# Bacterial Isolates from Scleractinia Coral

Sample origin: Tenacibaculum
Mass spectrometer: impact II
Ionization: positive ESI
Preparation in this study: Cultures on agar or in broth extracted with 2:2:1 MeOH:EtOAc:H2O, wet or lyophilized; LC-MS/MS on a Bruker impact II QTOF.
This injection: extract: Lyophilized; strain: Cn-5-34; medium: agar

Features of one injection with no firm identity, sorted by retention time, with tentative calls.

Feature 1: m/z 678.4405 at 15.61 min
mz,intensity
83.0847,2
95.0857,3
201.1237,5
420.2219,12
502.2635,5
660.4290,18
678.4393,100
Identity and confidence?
C33H61N5NaO8+; most likely C33H61N5O8 as [M+Na]+. No structure assigned. This ion alone may not settle the call.
Assigned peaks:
- 678.4393 C33H61N5NaO8+ precursor
- 660.4290 C33H59N5NaO7+
- 420.2219 C18H31N5NaO5+
- 95.0857 C7H11+
- 83.0847 C6H11+

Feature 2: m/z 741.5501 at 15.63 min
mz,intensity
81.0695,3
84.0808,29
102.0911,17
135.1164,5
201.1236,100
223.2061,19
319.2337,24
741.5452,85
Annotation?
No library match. Formula: undetermined. Small ions: 135.1164 C10H15+, 84.0808 C5H10N+.

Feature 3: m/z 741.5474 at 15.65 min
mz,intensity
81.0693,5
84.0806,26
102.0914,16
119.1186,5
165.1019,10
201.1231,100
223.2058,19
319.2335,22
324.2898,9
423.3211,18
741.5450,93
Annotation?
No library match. Formula: undetermined. Small ions: 119.1186 C5H15N2O+, 84.0806 C5H10N+, 81.0693 C6H9+.

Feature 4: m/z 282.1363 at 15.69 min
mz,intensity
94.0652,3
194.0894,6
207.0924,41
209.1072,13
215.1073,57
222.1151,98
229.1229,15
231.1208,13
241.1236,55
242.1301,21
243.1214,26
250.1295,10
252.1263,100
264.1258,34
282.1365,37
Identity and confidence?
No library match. Formula candidates: C13H21N3O2P+ (score 0.09, explains 81%). Losses from the precursor: H2O to 264.1258, CH2O to 252.1263, C2H4O2 to 222.1151.

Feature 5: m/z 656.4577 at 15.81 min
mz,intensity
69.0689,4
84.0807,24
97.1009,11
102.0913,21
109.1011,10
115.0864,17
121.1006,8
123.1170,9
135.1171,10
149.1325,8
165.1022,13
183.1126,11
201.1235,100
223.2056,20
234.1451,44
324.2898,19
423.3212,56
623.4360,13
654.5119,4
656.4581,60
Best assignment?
[M+H]+ of C33H61N5O8; a weak lead is CC(C)CCCCCCCCCC=CC(=O)N(O)CCCCCNC(=O)CCC(=O)N(O)CCCCCNC(=O)CCC(=O)NO or something close to it.
Assigned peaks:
- 656.4581 C33H62N5O8+ precursor
- 423.3212 C24H43N2O4+
- 324.2898 C20H38NO2+
- 234.1451 C9H20N3O4+
- 223.2056 C15H27O+
- 183.1126 C9H15N2O2+
- 149.1325 C11H17+
- 135.1171 C10H15+
- 123.1170 C9H15+
- 121.1006 C9H13+
- 115.0864 C5H11N2O+
- 109.1011 C8H13+
- 102.0913 C5H12NO+
- 97.1009 C7H13+
- 84.0807 C5H10N+
Ranked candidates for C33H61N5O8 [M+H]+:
- 38% CC(C)CCCCCCCCCC=CC(=O)N(O)CCCCCNC(=O)CCC(=O)N(O)CCCCCNC(=O)CCC(=O)NO
- 62% none of these

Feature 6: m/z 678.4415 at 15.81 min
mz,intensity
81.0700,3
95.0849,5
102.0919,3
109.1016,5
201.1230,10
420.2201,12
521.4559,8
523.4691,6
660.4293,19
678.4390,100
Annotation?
C33H61N5NaO8+; most likely C33H61N5O8 as [M+Na]+. No structure assigned. This ion alone may not settle the call.
Assigned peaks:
- 678.4390 C33H61N5NaO8+ precursor
- 660.4293 C33H59N5NaO7+
- 420.2201 C18H31N5NaO5+
- 109.1016 C8H13+
- 102.0919 C5H12NO+
- 95.0849 C7H11+
- 81.0700 C6H9+

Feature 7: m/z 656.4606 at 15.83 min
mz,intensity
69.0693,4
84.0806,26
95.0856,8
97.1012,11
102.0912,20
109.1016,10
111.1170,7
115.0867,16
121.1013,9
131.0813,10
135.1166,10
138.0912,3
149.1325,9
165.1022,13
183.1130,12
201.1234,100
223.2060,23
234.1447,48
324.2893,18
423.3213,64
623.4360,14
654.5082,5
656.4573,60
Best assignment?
[M+H]+ of C33H61N5O8; a weak lead is CC(C)CCCCCCCCCC=CC(=O)N(O)CCCCCNC(=O)CCC(=O)N(O)CCCCCNC(=O)CCC(=O)NO or something close to it.
Assigned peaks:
- 656.4573 C33H62N5O8+ precursor
- 423.3213 C24H43N2O4+
- 324.2893 C20H38NO2+
- 234.1447 C9H20N3O4+
- 223.2060 C15H27O+
- 183.1130 C9H15N2O2+
- 149.1325 C11H17+
- 135.1166 C10H15+
- 131.0813 C5H11N2O2+
- 121.1013 C9H13+
- 115.0867 C5H11N2O+
- 111.1170 C8H15+
- 109.1016 C8H13+
- 102.0912 C5H12NO+
- 97.1012 C7H13+
- 95.0856 C7H11+
- 84.0806 C5H10N+
- 69.0693 C5H9+
Ranked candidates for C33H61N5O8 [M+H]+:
- 38% CC(C)CCCCCCCCCC=CC(=O)N(O)CCCCCNC(=O)CCC(=O)N(O)CCCCCNC(=O)CCC(=O)NO
- 62% none of these

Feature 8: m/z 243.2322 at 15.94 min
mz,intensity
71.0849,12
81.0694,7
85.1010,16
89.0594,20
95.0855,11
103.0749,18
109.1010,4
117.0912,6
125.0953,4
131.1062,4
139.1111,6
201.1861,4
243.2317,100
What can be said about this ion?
Tentatively the lipid FA 15:0 (C15H30O2, [M+H]+).
Assigned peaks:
- 243.2317 C15H31O2+ precursor
- 201.1861 C12H25O2+
- 131.1062 C7H15O2+
- 125.0953 C8H13O+
- 117.0912 C6H13O2+
- 109.1010 C8H13+
- 103.0749 C5H11O2+
- 95.0855 C7H11+
- 85.1010 C6H13+
- 81.0694 C6H9+
- 71.0849 C5H11+

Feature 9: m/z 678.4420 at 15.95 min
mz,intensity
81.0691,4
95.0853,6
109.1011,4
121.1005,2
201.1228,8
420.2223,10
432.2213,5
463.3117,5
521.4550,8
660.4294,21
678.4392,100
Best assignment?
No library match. Formula: undetermined. Losses from the precursor: H2O to 660.4294. Small ions: 121.1005 C9H13+, 109.1011 C8H13+, 95.0853 C7H11+, 81.0691 C6H9+.

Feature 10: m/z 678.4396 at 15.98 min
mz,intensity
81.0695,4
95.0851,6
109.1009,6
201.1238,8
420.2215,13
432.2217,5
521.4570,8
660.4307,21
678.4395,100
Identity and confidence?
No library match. Formula candidates: C32H65NNaO12+ (score 0.29, explains 100%). Losses from the precursor: H2O to 660.4307. Small ions: 109.1009 C8H13+, 95.0851 C7H11+, 81.0695 C6H9+.

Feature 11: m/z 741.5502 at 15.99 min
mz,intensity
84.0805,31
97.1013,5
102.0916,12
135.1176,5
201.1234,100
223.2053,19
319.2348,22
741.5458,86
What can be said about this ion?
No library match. Formula: undetermined. Small ions: 102.0916 C5H12NO+, 84.0805 C5H10N+.

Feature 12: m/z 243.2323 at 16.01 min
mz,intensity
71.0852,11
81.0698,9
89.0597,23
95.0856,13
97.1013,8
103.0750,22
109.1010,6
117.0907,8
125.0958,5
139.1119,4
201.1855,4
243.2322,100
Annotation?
Likely Pentadecanoic acid, CCCCCCCCCCCCCCC(=O)O or a close isomer (C15H30O2, [M+H]+). Likely class: Fatty Acyls.
Assigned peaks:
- 243.2322 C15H31O2+ precursor
- 201.1855 C12H25O2+
- 125.0958 C8H13O+
- 117.0907 C6H13O2+
- 109.1010 C8H13+
- 103.0750 C5H11O2+
- 97.1013 C7H13+
- 95.0856 C7H11+
- 81.0698 C6H9+
- 71.0852 C5H11+
Ranked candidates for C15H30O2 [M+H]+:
- 38% Pentadecanoic acid, CCCCCCCCCCCCCCC(=O)O
- 7% Methyl tetradecanoate, CCCCCCCCCCCCCC(=O)OC
- 55% none of these

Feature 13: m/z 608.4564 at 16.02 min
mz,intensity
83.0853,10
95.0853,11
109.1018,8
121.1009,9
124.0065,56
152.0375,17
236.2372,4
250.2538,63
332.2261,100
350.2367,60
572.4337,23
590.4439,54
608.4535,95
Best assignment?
[M+H]+ of C32H65NO7S; a weak lead is RIF-1, CC(C)CCCCCCCCCCC(O)C(=O)NC(CS(=O)(=O)O)C(O)CC(O)CCCCCCCCCC(C)C or something close to it.
Assigned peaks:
- 608.4535 C32H66NO7S+ precursor
- 590.4439 C32H64NO6S+
- 572.4337 C32H62NO5S+
- 350.2367 C17H36NO4S+
- 332.2261 C17H34NO3S+
- 250.2538 C17H32N+
- 236.2372 C16H30N+
- 152.0375 C4H10NO3S+
- 124.0065 C2H6NO3S+
- 121.1009 C9H13+
- 109.1018 C8H13+
- 95.0853 C7H11+
- 83.0853 C6H11+
Ranked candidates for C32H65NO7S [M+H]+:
- 38% RIF-1, CC(C)CCCCCCCCCCC(O)C(=O)NC(CS(=O)(=O)O)C(O)CC(O)CCCCCCCCCC(C)C
- 62% none of these

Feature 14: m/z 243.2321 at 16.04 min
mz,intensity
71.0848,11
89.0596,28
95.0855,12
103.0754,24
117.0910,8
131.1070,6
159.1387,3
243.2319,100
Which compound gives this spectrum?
Likely Pentadecanoic acid, CCCCCCCCCCCCCCC(=O)O or a close isomer (C15H30O2, [M+H]+). Likely class: Fatty Acyls.
Assigned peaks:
- 243.2319 C15H31O2+ precursor
- 159.1387 C9H19O2+
- 131.1070 C7H15O2+
- 117.0910 C6H13O2+
- 103.0754 C5H11O2+
- 95.0855 C7H11+
- 71.0848 C5H11+
Ranked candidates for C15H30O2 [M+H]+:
- 38% Pentadecanoic acid, CCCCCCCCCCCCCCC(=O)O
- 7% Methyl tetradecanoate, CCCCCCCCCCCCCC(=O)OC
- 55% none of these

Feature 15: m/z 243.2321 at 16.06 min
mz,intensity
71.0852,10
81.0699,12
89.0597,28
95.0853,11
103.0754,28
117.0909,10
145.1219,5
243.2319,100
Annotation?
Likely Pentadecanoic acid, CCCCCCCCCCCCCCC(=O)O or a close isomer (C15H30O2, [M+H]+). Likely class: Fatty Acyls.
Assigned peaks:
- 243.2319 C15H31O2+ precursor
- 145.1219 C8H17O2+
- 117.0909 C6H13O2+
- 103.0754 C5H11O2+
- 95.0853 C7H11+
- 81.0699 C6H9+
- 71.0852 C5H11+
Ranked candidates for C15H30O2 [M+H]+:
- 38% Pentadecanoic acid, CCCCCCCCCCCCCCC(=O)O
- 7% Methyl tetradecanoate, CCCCCCCCCCCCCC(=O)OC
- 55% none of these

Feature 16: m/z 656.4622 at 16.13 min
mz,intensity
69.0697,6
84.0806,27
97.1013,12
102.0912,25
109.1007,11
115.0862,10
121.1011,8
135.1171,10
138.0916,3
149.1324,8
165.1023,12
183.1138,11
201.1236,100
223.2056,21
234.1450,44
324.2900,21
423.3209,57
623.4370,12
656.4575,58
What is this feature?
[M+H]+ of C33H61N5O8; a weak lead is CC(C)CCCCCCCCCC=CC(=O)N(O)CCCCCNC(=O)CCC(=O)N(O)CCCCCNC(=O)CCC(=O)NO or something close to it.
Assigned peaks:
- 656.4575 C33H62N5O8+ precursor
- 423.3209 C24H43N2O4+
- 324.2900 C20H38NO2+
- 234.1450 C9H20N3O4+
- 223.2056 C15H27O+
- 183.1138 C9H15N2O2+
- 149.1324 C11H17+
- 135.1171 C10H15+
- 121.1011 C9H13+
- 115.0862 C5H11N2O+
- 109.1007 C8H13+
- 102.0912 C5H12NO+
- 97.1013 C7H13+
- 84.0806 C5H10N+
- 69.0697 C5H9+
Ranked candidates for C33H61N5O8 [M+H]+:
- 38% CC(C)CCCCCCCCCC=CC(=O)N(O)CCCCCNC(=O)CCC(=O)N(O)CCCCCNC(=O)CCC(=O)NO
- 62% none of these

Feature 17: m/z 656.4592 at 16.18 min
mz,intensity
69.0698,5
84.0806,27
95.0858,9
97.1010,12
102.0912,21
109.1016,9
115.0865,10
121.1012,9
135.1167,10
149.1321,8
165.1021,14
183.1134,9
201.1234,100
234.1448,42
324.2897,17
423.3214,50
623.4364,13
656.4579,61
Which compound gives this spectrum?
[M+H]+ of C33H61N5O8; a weak lead is CC(C)CCCCCCCCCC=CC(=O)N(O)CCCCCNC(=O)CCC(=O)N(O)CCCCCNC(=O)CCC(=O)NO or something close to it.
Assigned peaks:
- 656.4579 C33H62N5O8+ precursor
- 423.3214 C24H43N2O4+
- 324.2897 C20H38NO2+
- 234.1448 C9H20N3O4+
- 183.1134 C9H15N2O2+
- 149.1321 C11H17+
- 135.1167 C10H15+
- 121.1012 C9H13+
- 115.0865 C5H11N2O+
- 109.1016 C8H13+
- 102.0912 C5H12NO+
- 97.1010 C7H13+
- 95.0858 C7H11+
- 84.0806 C5H10N+
- 69.0698 C5H9+
Ranked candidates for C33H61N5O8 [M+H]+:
- 38% CC(C)CCCCCCCCCC=CC(=O)N(O)CCCCCNC(=O)CCC(=O)N(O)CCCCCNC(=O)CCC(=O)NO
- 62% none of these

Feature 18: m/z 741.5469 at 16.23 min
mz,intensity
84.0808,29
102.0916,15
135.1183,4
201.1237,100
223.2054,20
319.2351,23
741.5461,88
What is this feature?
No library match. Formula candidates: C37H77N2O12+ (score 0.17, explains 94%). Small ions: 102.0916 C5H12NO+, 84.0808 C5H10N+.

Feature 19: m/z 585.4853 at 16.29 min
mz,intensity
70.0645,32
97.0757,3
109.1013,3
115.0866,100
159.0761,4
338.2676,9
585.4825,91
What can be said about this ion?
Tentative composition C33H65N2O6+. Likely class: Carboxylic acids and derivatives.
Assigned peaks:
- 585.4825 C33H65N2O6+ precursor
- 338.2676 C20H36NO3+
- 159.0761 C6H11N2O3+
- 115.0866 C5H11N2O+
- 70.0645 C4H8N+
